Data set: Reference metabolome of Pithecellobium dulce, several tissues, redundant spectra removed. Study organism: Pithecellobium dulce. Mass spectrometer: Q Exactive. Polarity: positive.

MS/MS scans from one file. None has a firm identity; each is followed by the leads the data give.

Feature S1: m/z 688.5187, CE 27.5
{"ions": [[89.060,100.0,"C4H9O2+"],[57.071,89.2,"C4H9+"],[133.086,81.8,"C6H13O3+"],[71.086,56.4,"C5H11+"],[85.102,48.3,"C6H13+"],[177.112,37.4,"C8H17O4+"],[459.279,16.5,"C20H43O11+"],[59.050,15.6,"C3H7O+"],[87.044,12.6,"C4H7O2+"],[688.520,9.2,"C34H74NO12+ (precursor)"],[221.138,8.9,"C10H21O5+"],[99.117,7.6,"C7H15+"],[103.076,7.3,"C5H11O2+"],[131.070,6.5,"C6H11O3+"],[213.221,6.1,"C14H29O+"],[257.247,5.9,"C16H33O2+"],[155.179,5.5,"C11H23+"],[175.097,5.5,"C8H15O4+"],[117.091,4.8,"C6H13O2+"],[73.065,4.5,"C4H9O+"]]}
Call: Tentatively CCCCCCCCCCCCOCCOCCOCCOCCOCCOCCOCCOCCOCCOCCOCCO or a related isomer (C34H70O12, [M+NH4]+). Class: Organooxygen compounds.
Structure candidates for C34H70O12 [M+NH4]+, most likely first: CCCCCCCCCCCCOCCOCCOCCOCCOCCOCCOCCOCCOCCOCCOCCO 55% | something else 45%

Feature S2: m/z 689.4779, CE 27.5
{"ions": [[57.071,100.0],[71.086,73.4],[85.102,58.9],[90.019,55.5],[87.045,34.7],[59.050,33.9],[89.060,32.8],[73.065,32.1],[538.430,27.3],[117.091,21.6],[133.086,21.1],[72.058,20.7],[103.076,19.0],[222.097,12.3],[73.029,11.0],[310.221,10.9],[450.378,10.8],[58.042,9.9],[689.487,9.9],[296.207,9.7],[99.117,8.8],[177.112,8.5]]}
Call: Low-mass fragments fit 133.086 C6H13O3+, 117.091 C6H13O2+, 103.076 C5H11O2+, 99.117 C7H15+, 89.060 C4H9O2+, 87.045 C4H7O2+, 85.102 C6H13+, 73.065 C4H9O+, 73.029 C3H5O2+, 71.086 C5H11+. Possible markers: 133.086 (polyethylene glycol unit), 89.060 (polyethylene glycol unit).

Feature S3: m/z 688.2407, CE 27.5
{"ions": [[191.070,100.0,"C11H11O3+"],[151.039,79.9,"C8H7O3+"],[137.059,62.8,"C8H9O2+"],[387.143,50.4],[131.049,30.0,"C9H7O+"],[263.091,22.5,"C14H15O5+"],[163.075,20.6,"C10H11O2+"],[181.049,19.7,"C9H9O4+"],[103.054,17.1,"C8H7+"],[193.032,15.9,"C10H9O2S+"],[147.044,9.4,"C9H7O2+"],[167.070,9.1,"C9H11O3+"],[355.117,8.0,"C20H19O6+"],[148.052,7.2],[119.049,7.0,"C8H7O+"],[91.055,6.3,"C7H7+"],[175.075,6.1,"C11H11O2+"],[179.070,5.8,"C10H11O3+"],[145.064,4.8,"C10H9O+"],[369.132,4.6],[161.059,4.3,"C10H9O2+"],[209.080,4.1]]}
Call: Best ion formula, uncertain: C34H42NO12S+.

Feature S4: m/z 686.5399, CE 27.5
{"ions": [[57.071,100.0,"C4H9+"],[71.086,100.0,"C5H11+"],[85.102,99.5,"C6H13+"],[59.050,53.8,"C3H7O+"],[257.247,45.4,"C16H33O2+"],[199.205,30.1,"C13H27O+"],[89.060,18.8,"C4H9O2+"],[117.091,18.3,"C6H13O2+"],[133.086,17.0,"C6H13O3+"],[99.117,12.4,"C7H15+"],[141.164,11.5,"C10H21+"],[686.545,8.8,"C35H76NO11+ (precursor)"],[239.148,7.3],[101.096,6.2,"C6H13O+"],[177.113,5.0,"C8H17O4+"],[315.288,4.7,"C19H39O3+"],[83.086,4.6,"C6H11+"],[297.189,4.6],[87.044,4.5,"C4H7O2+"],[81.070,4.2,"C6H9+"]]}
Call: Ion C35H76NO11+, likely [M+NH4]+ of C35H72O11; structure open. Class: Organooxygen compounds.
Structure candidates for C35H72O11 [M+NH4]+, most likely first: CCCCCCCCCCOCC(C)OCC(C)OCC(C)OCC(C)OCC(C)OCCOCCOCCOCCOCCO (in silico) 20% | something else 80%

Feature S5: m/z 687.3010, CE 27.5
{"ions": [[655.275,100.0,"C36H39N4O8+ (CH4O lost)"],[627.279,21.7],[237.138,10.8,"C16H17N2+"],[325.155,8.1,"C19H21N2O3+"],[265.133,7.9,"C17H17N2O+"],[238.146,7.6],[656.279,6.6],[609.273,6.5],[525.250,4.7,"C31H33N4O4+"],[687.296,4.6,"C37H43N4O9+ (precursor)"],[209.106,4.2],[224.130,4.0]]}
Call: Ion C37H43N4O9+, likely [M+H]+ of C37H42N4O9; structure open. Class: Tetrapyrroles and derivatives.

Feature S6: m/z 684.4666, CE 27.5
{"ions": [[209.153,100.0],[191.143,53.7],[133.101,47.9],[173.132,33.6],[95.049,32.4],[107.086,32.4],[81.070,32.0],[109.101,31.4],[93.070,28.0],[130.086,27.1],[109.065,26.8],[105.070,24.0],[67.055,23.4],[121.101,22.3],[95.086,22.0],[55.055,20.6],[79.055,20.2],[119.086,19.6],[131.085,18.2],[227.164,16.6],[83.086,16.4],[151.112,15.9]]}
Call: Ranked ion formulas (unconfirmed): C37H66NO10+ (91% of fragment height). Under C37H66NO10+: fragment formulas: 227.164 C13H23O3+, 209.153 C13H21O2+, 191.143 C13H19O+, 173.132 C13H17+, 151.112 C10H15O+, 133.101 C10H13+, 131.085 C10H11+, 121.101 C9H13+, 119.086 C9H11+, 109.101 C8H13+, 109.065 C7H9O+, 107.086 C8H11+, 105.070 C8H9+, 95.086 C7H11+, 95.049 C6H7O+, 93.070 C7H9+, 83.086 C6H11+, 81.070 C6H9+, 79.055 C6H7+, 67.055 C5H7+, 55.055 C4H7+.

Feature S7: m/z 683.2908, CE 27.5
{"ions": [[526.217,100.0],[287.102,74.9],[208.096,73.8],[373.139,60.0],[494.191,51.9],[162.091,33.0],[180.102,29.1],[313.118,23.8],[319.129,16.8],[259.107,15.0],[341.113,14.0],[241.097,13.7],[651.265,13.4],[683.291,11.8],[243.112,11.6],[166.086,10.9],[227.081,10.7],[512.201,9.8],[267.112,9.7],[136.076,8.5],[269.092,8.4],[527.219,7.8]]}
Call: Neutral losses: CH4O to 651.265. Low-mass fragments fit 136.076 C8H10NO+.

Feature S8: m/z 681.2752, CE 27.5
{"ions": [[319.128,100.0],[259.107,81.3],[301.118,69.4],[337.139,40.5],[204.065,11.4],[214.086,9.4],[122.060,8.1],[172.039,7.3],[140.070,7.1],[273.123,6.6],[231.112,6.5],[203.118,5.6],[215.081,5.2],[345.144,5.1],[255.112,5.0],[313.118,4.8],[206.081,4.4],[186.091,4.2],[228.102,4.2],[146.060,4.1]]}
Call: Low-mass fragments fit 140.070 C7H10NO2+, 122.060 C7H8NO+.

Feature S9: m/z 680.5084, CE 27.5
{"ions": [[137.060,100.0,"C8H9O2+"],[613.445,57.5,"C38H61O6+ (CH9NO2 lost)"],[81.070,36.6,"C6H9+"],[327.078,34.4],[277.180,33.0,"C17H25O3+"],[439.203,31.9],[607.390,30.2],[495.265,29.8],[663.453,24.7],[57.071,19.9,"C4H9+"],[337.273,19.2,"C21H37O3+"],[383.140,19.1],[67.055,15.3,"C5H7+"],[95.086,14.9,"C7H11+"],[111.044,14.1,"C6H7O2+"],[351.216,13.7,"C20H31O5+"],[551.328,11.5],[295.190,11.4,"C17H27O4+"],[645.470,10.0],[147.117,9.5,"C11H15+"],[109.065,9.2,"C7H9O+"],[69.071,8.5,"C5H9+"]]}
Call: Ion C39H70NO8+, likely [M+NH4]+ of C39H66O8; structure open.

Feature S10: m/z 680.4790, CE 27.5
{"ions": [[137.060,100.0],[607.390,95.3,"C38H56O4P+ (C4H11N lost)"],[663.453,92.5,"C42H64O4P+ (NH3 lost)"],[327.078,88.4,"C18H16O4P+"],[439.203,84.0,"C26H32O4P+"],[613.445,80.4],[495.265,74.1,"C30H40O4P+"],[383.140,51.8,"C22H24O4P+"],[57.071,47.8,"C4H9+"],[277.180,40.2],[551.327,40.1,"C34H48O4P+"],[81.070,33.4,"C6H9+"],[337.273,28.6],[351.216,21.6],[67.055,17.4,"C5H7+"],[95.086,17.0,"C7H11+"],[645.470,15.4],[147.117,14.5,"C11H15+"],[111.044,13.1],[251.046,11.7],[295.189,11.2],[91.055,10.5,"C7H7+"]]}
Call: Best ion formula, uncertain: C42H67NO4P+.

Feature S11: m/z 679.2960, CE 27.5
{"ions": [[204.065,100.0,"C11H10NO3+"],[166.086,87.3,"C9H12NO2+"],[522.224,70.9,"C28H32N3O7+"],[490.198,67.9,"C27H28N3O6+"],[140.070,59.4,"C7H10NO2+"],[337.117,55.5,"C16H19NO7+•"],[172.039,53.5,"C10H6NO2+"],[152.070,51.0,"C8H10NO2+"],[212.091,50.7,"C10H14NO4+"],[194.081,48.6,"C10H12NO3+"],[345.144,44.3,"C18H21N2O5+"],[297.123,43.7,"C17H17N2O3+"],[464.220,43.4],[285.123,42.7,"C16H17N2O3+"],[373.138,39.9,"C16H23NO9+•"],[647.269,38.5],[146.060,36.2,"C9H8NO+"],[313.118,36.0,"C17H17N2O4+"],[122.060,33.4,"C7H8NO+"],[100.112,32.4,"C6H14N+"],[303.134,30.7,"C16H19N2O4+"],[206.081,29.7,"C11H12NO3+"]]}
Call: Ion C35H43N4O10+, likely [M+H]+ of C35H42N4O10; structure open. Class: Tetrapyrroles and derivatives.
Structure candidates for C35H42N4O10 [M+H]+, most likely first: Hv-NCC-1, COC(=O)C1C(=O)c2c([nH]c(Cc3[nH]c(C=O)c(C)c3CCO)c2C)C1c1[nH]c(CC2NC(=O)C(C(O)CO)=C2C)c(C)c1CCC(=O)O 33% | CC(=O)CCc1c(C2c3[nH]c(Cc4[nH]c(C=O)c(C)c4CCO)c(C)c3C(=O)C2C(=O)O)[nH]c(CC2NC(=O)C(C(O)CO)=C2CO)c1C (in silico) 5% | something else 62%

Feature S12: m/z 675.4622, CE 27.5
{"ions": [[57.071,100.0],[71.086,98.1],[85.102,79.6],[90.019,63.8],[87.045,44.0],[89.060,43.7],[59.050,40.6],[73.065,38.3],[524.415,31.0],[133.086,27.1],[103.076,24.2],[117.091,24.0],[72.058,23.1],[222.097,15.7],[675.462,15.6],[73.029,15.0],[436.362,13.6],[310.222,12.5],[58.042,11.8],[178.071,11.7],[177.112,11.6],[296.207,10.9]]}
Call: Low-mass fragments fit 133.086 C6H13O3+, 117.091 C6H13O2+, 103.076 C5H11O2+, 89.060 C4H9O2+, 87.045 C4H7O2+, 85.102 C6H13+, 73.065 C4H9O+, 73.029 C3H5O2+, 71.086 C5H11+. Possible markers: 133.086 (polyethylene glycol unit), 89.060 (polyethylene glycol unit).

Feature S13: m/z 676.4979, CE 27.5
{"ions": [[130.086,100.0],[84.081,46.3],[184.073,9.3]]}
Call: Low-mass fragments fit 130.086 C6H12NO2+, 84.081 C5H10N+. Possible markers: 84.081 (lysine or pipecolate immonium). Ranked ion formulas (unconfirmed): C36H70NO10+ (88% of fragment height).

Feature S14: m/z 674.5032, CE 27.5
{"ions": [[89.060,100.0,"C4H9O2+"],[133.086,83.6,"C6H13O3+"],[57.071,68.3,"C4H9+"],[71.086,64.7,"C5H11+"],[85.102,56.4,"C6H13+"],[177.112,38.1,"C8H17O4+"],[59.050,15.9,"C3H7O+"],[459.280,15.7,"C20H43O11+"],[87.045,15.6,"C4H7O2+"],[674.504,10.5,"C33H72NO12+ (precursor)"],[199.205,8.3,"C13H27O+"],[221.138,7.7,"C10H21O5+"],[103.076,7.4,"C5H11O2+"],[243.231,7.4,"C15H31O2+"],[131.070,7.3,"C6H11O3+"],[175.096,6.3,"C8H15O4+"],[141.164,6.2,"C10H21+"],[99.117,5.3,"C7H15+"],[73.065,4.8,"C4H9O+"],[117.091,4.5,"C6H13O2+"]]}
Call: Tentatively CCCCCCCCCCCOCCOCCOCCOCCOCCOCCOCCOCCOCCOCCOCCO or a related isomer (C33H68O12, [M+NH4]+). Class: Organooxygen compounds.
Structure candidates for C33H68O12 [M+NH4]+, most likely first: CCCCCCCCCCCOCCOCCOCCOCCOCCOCCOCCOCCOCCOCCOCCO 64% | something else 36%

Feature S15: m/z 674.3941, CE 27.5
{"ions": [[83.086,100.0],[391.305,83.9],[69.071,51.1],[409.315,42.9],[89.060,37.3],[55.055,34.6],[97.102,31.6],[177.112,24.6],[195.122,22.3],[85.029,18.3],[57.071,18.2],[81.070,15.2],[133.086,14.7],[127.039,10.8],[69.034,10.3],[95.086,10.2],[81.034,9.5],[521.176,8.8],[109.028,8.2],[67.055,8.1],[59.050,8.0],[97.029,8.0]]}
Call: Low-mass fragments fit 133.086 C6H13O3+, 127.039 C6H7O3+, 109.028 C6H5O2+, 97.102 C7H13+, 97.029 C5H5O2+, 95.086 C7H11+, 89.060 C4H9O2+, 85.029 C4H5O2+, 83.086 C6H11+, 81.070 C6H9+, 81.034 C5H5O+, 69.071 C5H9+, 67.055 C5H7+. Possible markers: 89.060 (polyethylene glycol unit). Ranked ion formulas (unconfirmed): C30H60NO15+ (83% of fragment height).

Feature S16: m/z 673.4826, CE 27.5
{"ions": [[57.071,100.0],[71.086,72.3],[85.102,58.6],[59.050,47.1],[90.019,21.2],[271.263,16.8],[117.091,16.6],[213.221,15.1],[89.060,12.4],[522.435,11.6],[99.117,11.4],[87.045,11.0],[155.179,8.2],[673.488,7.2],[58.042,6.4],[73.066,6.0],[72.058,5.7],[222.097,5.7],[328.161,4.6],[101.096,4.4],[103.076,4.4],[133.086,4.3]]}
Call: Low-mass fragments fit 155.179 C11H23+, 117.091 C6H13O2+, 99.117 C7H15+, 89.060 C4H9O2+, 87.045 C4H7O2+, 85.102 C6H13+, 71.086 C5H11+.

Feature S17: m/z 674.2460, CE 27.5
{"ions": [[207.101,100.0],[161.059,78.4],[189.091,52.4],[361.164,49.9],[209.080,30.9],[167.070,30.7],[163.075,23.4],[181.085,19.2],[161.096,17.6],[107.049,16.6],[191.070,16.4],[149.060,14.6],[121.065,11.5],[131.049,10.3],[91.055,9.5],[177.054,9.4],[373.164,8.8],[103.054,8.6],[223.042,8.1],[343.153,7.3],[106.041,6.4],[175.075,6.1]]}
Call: Low-mass fragments fit 121.065 C8H9O+, 107.049 C7H7O+, 103.054 C8H7+, 91.055 C7H7+.

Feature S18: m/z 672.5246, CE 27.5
{"ions": [[89.060,100.0,"C4H9O2+"],[133.086,54.8,"C6H13O3+"],[57.071,34.3,"C4H9+"],[71.086,30.0,"C5H11+"],[177.112,25.2,"C8H17O4+"],[85.102,18.1,"C6H13+"],[655.499,10.6,"C34H71O11+ (NH3 lost)"],[87.045,9.0,"C4H7O2+"],[285.278,8.4,"C18H37O2+"],[73.065,8.3,"C4H9O+"],[130.086,7.6],[117.091,7.4,"C6H13O2+"],[672.524,7.4,"C34H74NO11+ (precursor)"],[221.138,6.0,"C10H21O5+"],[329.304,5.9,"C20H41O3+"],[459.279,5.8,"C20H43O11+"],[83.086,5.7,"C6H11+"],[69.071,5.0,"C5H9+"]]}
Call: Tentatively CCCCCCCCCCCCCCOCCOCCOCCOCCOCCOCCOCCOCCOCCOCCO or a related isomer (C34H70O11, [M+NH4]+). Class: Organooxygen compounds.
Structure candidates for C34H70O11 [M+NH4]+, most likely first: CCCCCCCCCCCCCCOCCOCCOCCOCCOCCOCCOCCOCCOCCOCCO 58% | something else 42%

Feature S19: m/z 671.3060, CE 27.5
{"ions": [[671.306,100.0,"C37H43N4O8+ (precursor)"],[540.271,8.1,"C29H38N3O7+"],[639.279,6.2],[453.229,6.1],[512.278,3.9],[551.266,3.5],[497.257,3.4,"C35H33N2O+"],[563.264,2.9,"C33H39O8+"],[438.206,2.8,"C29H28NO3+"],[533.257,2.6],[538.258,2.6],[477.228,2.5],[525.250,2.5,"C31H33N4O4+"],[611.284,2.5],[447.217,2.4],[469.258,2.1,"C28H37O6+"],[476.218,1.8,"C27H30N3O5+"],[483.238,1.8],[503.209,1.8,"C33H29NO4+•"],[593.275,1.7,"C35H37N4O5+ (C2H6O3 lost)"],[545.255,1.6],[579.261,1.6,"C34H35N4O5+ (C3H8O3 lost)"]]}
Call: Ion C37H43N4O8+, likely [M+H]+ of C37H42N4O8; structure open. Class: Tetrapyrroles and derivatives.
Structure candidates for C37H42N4O8 [M+H]+, most likely first: CCC1c2cc3[nH]c(c(C(=O)C(=O)OC)c4nc(cc5[nH]c(cc(n2)C1C)c(C(C)=O)c5C)C(C)C4CCC(=O)OC)c(C(=O)OC)c3C 11% | CCc1c(C(=O)OC)c2[nH]c1cc1nc(cc3[nH]c(cc4nc(c2CC(=O)OC)C(CCC(=O)OC)C4C)c(C)c3C=O)C(=O)C1(C)CC 8% | something else 81%

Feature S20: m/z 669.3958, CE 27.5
{"ions": [[669.396,100.0,"C37H58NaO9+ (precursor)"],[463.266,1.5,"C24H40NaO7+"],[67.055,1.3,"C5H7+"],[81.070,1.3,"C6H9+"],[105.070,1.2,"C8H9+"],[229.120,1.1,"C13H18NaO2+"],[85.101,0.9,"C6H13+"],[247.131,0.9,"C13H20NaO3+"],[69.071,0.8,"C5H9+"],[93.070,0.8,"C7H9+"],[95.086,0.8,"C7H11+"],[91.055,0.7,"C7H7+"],[109.065,0.7,"C7H9O+"],[119.085,0.7,"C9H11+"],[79.055,0.6,"C6H7+"],[99.081,0.6,"C6H11O+"],[130.087,0.6],[131.086,0.6,"C10H11+"],[133.101,0.6,"C10H13+"],[193.159,0.6,"C13H21O+"],[214.763,0.6],[448.107,0.6]]}
Call: Best ion formula, uncertain: C37H58NaO9+.

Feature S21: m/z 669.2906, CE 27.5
{"ions": [[669.290,100.0,"C37H41N4O8+ (precursor)"],[523.270,24.3],[582.283,23.1],[637.265,13.9,"C36H37N4O7+ (CH4O lost)"],[463.207,11.9],[609.269,11.6],[449.236,7.7,"C31H31NO2+•"],[495.236,7.4],[550.256,6.0,"C30H36N3O7+"],[435.218,5.0],[549.253,4.7,"C35H35NO5+•"],[421.202,4.2],[436.226,3.5],[476.219,3.3,"C27H30N3O5+"],[577.244,3.1,"C34H33N4O5+ (C3H8O3 lost)"],[461.195,2.9,"C28H29O6+"],[522.262,2.9],[507.235,2.8,"C28H33N3O6+•"],[622.277,2.5,"C36H38N4O6+•"],[651.280,2.4,"C37H39N4O7+ (H2O lost)"],[225.138,2.2,"C15H17N2+"],[407.223,2.1]]}
Call: Ion C37H41N4O8+, likely [M+H]+ of C37H40N4O8; structure open. Class: Tetrapyrroles and derivatives.

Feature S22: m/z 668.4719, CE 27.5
{"ions": [[211.169,100.0,"C13H23O2+"],[99.081,58.8,"C6H11O+"],[193.158,38.1,"C13H21O+"],[109.101,23.2,"C8H13+"],[95.086,19.2,"C7H11+"],[93.070,18.5,"C7H9+"],[135.117,16.7,"C10H15+"],[107.086,15.9,"C8H11+"],[67.055,13.9,"C5H7+"],[155.106,13.7,"C9H15O2+"],[81.070,13.6,"C6H9+"],[133.101,12.6,"C10H13+"],[633.433,10.8],[95.050,9.3,"C6H7O+"],[137.096,9.3,"C9H13O+"],[79.055,8.7,"C6H7+"],[55.055,8.5,"C4H7+"],[119.086,8.1,"C9H11+"],[175.148,8.0,"C13H19+"],[121.101,7.8,"C9H13+"],[85.065,7.2,"C5H9O+"],[91.055,6.3,"C7H7+"]]}
Call: Best ion formula, uncertain: C37H66NO9+.
